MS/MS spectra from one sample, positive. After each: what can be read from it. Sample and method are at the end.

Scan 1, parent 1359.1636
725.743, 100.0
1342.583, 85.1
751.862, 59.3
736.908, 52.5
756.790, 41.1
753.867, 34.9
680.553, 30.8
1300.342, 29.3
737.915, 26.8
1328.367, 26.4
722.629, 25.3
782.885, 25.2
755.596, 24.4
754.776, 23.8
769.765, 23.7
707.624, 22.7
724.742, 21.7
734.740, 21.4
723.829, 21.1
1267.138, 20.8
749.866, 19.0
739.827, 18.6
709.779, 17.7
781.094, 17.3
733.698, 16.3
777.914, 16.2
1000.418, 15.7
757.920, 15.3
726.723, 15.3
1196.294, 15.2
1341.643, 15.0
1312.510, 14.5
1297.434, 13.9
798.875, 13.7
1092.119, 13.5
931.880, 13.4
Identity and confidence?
Tentative composition C94H152NO4+. This ion alone may not settle the call. Much of the strong signal is not assigned to this ion. RT = 71.2 min

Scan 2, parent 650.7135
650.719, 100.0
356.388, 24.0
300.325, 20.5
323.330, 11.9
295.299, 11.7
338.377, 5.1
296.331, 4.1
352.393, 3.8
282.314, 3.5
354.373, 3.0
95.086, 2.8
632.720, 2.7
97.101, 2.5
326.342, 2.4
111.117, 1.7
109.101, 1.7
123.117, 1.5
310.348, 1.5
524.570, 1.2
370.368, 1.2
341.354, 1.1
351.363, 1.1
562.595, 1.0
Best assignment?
By mass alone: 123.117 C9H15+, 111.117 C8H15+, 97.101 C7H13+, 95.086 C7H11+. Candidate ion formulas, none certain: C44H92NO+ 0.20. RT = 71.0 min

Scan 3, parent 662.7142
662.716, 100.0 = C45H92NO+ (precursor)
340.357, 40.8 = C22H46NO+
284.294, 22.2 = C18H38NO+
356.388, 8.1 = C23H50NO+
312.325, 2.2 = C20H42NO+
97.101, 2.0 = C7H13+
Which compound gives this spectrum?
Tentative composition C45H92NO+. RT = 70.7 min.
Possible structures for C45H91NO [M+H]+ (probability): CCCCCCCCCCCCCCCCCCCCCCCNC(=O)CCCCCCCCCCCCCCCCCCCCC (in silico), p=0.17; none of these, p=0.83

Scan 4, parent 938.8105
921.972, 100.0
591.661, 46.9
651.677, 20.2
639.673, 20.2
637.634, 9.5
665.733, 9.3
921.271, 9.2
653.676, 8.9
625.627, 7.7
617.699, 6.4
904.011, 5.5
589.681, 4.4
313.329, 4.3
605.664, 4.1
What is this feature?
Tentative composition C60H108NO6+. This scan alone may not settle the call. RT = 70.8 min

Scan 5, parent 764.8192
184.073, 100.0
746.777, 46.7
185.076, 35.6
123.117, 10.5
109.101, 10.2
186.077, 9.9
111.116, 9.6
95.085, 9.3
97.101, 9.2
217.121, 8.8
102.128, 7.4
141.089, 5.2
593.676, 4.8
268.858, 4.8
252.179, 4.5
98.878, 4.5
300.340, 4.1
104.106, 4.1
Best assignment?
By mass alone: 123.117 C9H15+, 111.116 C8H15+, 109.101 C8H13+, 102.128 C6H16N+, 97.101 C7H13+. RT = 70.7 min

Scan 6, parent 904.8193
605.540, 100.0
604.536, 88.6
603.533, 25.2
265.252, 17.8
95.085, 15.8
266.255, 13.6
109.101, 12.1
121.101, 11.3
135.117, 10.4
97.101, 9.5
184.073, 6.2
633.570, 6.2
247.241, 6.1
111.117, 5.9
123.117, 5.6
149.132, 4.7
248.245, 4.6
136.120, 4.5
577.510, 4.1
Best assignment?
Tentative composition C57H108NO6+. The selected precursor is its M+2 isotope peak. RT = 71.1 min

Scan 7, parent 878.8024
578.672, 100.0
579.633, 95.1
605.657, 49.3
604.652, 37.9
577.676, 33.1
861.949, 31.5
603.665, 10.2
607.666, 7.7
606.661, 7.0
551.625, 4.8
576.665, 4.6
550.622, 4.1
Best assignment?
Tentative composition C55H106NO6+. The selected precursor is its M+2 isotope peak. RT = 71.1 min

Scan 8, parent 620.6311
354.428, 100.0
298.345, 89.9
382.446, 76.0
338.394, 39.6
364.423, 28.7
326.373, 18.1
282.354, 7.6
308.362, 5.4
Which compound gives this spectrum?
Composition C41H82NO2+; not identified further. This scan alone may not settle the call. RT = 70.6 min

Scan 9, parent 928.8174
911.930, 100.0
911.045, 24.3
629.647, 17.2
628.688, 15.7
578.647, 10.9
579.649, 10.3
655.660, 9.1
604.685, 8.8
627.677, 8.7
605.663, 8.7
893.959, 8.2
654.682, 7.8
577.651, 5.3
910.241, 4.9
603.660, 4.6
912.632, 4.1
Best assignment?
Tentative composition C59H108NO6+. The selected precursor is its M+2 isotope peak. RT = 70.9 min

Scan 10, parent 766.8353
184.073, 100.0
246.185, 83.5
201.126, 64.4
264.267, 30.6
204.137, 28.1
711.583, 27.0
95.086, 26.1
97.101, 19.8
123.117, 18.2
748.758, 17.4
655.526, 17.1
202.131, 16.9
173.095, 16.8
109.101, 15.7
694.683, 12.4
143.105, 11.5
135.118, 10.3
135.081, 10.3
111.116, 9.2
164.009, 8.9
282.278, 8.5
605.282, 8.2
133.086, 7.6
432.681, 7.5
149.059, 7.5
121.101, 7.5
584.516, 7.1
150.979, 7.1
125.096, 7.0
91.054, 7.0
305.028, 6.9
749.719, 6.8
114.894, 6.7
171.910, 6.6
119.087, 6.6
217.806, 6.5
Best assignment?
By mass alone: 135.118 C10H15+, 123.117 C9H15+, 111.116 C8H15+, 97.101 C7H13+, 95.086 C7H11+, 91.054 C7H7+. RT = 70.8 min

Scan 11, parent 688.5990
109.101, 100.0 = C8H13+
123.117, 90.7 = C9H15+
95.085, 70.7 = C7H11+
111.116, 68.1 = C8H15+
97.101, 60.1 = C7H13+
165.163, 49.5 = C12H21+
137.131, 41.3 = C10H17+
378.408, 34.7 = C26H52N+
124.119, 28.3
548.235, 25.5
518.294, 25.0
157.043, 24.0
367.162, 23.5
355.651, 23.0
128.944, 22.8
395.356, 21.6
102.894, 21.2
539.117, 20.8
681.711, 20.6
97.016, 20.5
142.989, 19.1
What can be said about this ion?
Tentative composition C47H78NO2+. RT = 71.0 min

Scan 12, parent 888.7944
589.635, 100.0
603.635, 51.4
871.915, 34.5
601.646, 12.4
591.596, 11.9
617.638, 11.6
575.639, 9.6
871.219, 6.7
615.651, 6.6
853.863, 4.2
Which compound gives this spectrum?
Tentative composition C56H106NO6+. This scan alone may not settle the call. RT = 70.8 min

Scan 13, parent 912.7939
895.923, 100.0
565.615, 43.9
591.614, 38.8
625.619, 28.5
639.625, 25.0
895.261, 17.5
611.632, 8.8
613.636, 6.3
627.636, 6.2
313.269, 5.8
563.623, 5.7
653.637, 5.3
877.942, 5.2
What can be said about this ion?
Tentative composition C58H106NO6+. RT = 70.7 min

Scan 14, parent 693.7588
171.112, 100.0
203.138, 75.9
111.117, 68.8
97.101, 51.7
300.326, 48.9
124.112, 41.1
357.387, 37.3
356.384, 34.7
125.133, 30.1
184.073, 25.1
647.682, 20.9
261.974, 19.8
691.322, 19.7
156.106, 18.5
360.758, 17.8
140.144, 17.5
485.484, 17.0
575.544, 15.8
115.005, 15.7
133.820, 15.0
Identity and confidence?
By mass alone: 140.144 C9H18N+, 125.133 C9H17+, 124.112 C8H14N+, 111.117 C8H15+, 97.101 C7H13+. RT = 70.9 min

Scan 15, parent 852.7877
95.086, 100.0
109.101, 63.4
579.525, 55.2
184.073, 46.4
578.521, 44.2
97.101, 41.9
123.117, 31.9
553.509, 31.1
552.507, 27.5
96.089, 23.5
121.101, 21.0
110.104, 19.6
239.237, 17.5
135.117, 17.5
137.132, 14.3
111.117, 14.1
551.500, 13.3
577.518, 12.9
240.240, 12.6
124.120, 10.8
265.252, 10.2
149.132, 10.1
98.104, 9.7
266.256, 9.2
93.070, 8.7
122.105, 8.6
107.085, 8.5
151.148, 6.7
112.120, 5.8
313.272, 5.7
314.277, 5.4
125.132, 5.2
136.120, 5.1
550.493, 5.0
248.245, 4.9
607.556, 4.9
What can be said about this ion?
By mass alone: 149.132 C11H17+, 125.132 C9H17+, 111.117 C8H15+, 109.101 C8H13+, 97.101 C7H13+. RT = 71.0 min

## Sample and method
Organism: Homo sapiens
Acquired on: LTQ Orbitrap Velos
Time: 24 h
Method: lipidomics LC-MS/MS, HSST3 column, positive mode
Treatment: mock infection (control)
Material: primary lung fibroblasts
Data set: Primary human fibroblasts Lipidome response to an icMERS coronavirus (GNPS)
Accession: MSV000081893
